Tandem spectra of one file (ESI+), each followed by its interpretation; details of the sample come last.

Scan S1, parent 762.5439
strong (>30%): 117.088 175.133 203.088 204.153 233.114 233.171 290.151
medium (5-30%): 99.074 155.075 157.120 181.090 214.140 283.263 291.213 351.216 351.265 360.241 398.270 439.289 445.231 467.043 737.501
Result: Ion formula probably C44H77NO7P+. Retention time: 6.8 min.

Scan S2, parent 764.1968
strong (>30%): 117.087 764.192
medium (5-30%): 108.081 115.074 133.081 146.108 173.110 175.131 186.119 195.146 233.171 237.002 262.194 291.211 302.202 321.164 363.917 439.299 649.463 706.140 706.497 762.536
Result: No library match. Formula: undetermined. Retention time: 6.7 min.

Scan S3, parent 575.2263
strong (>30%): 261.108 [C13H18NaO4+] 337.104 365.133 366.139
medium (5-30%): 233.076 [C11H14NaO4+] 250.953 263.116 278.883 283.030 321.089 [C21H14NaO2+] 338.106 339.091 353.065 [C19H13O7+] 425.080 [C20H18NaO9+] 436.130 441.999 473.028 479.084 480.937 505.813 536.776 572.023
Result: C31H36NaO9+; most likely C31H36O9 as [M+Na]+. No structure assigned. Retention time: 1.1 min.

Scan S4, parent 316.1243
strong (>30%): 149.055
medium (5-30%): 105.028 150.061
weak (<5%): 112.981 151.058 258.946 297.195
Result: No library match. Formula: undetermined. Retention time: 1.4 min.

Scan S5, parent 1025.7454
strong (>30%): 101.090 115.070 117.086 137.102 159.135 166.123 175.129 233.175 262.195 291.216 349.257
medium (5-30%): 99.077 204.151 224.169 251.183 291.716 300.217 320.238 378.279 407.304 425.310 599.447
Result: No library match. Formula: undetermined. Retention time: 6.7 min.

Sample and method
Mass spectrometer: maXis
Run type: blank
Study: DrugMetabolism
Tags: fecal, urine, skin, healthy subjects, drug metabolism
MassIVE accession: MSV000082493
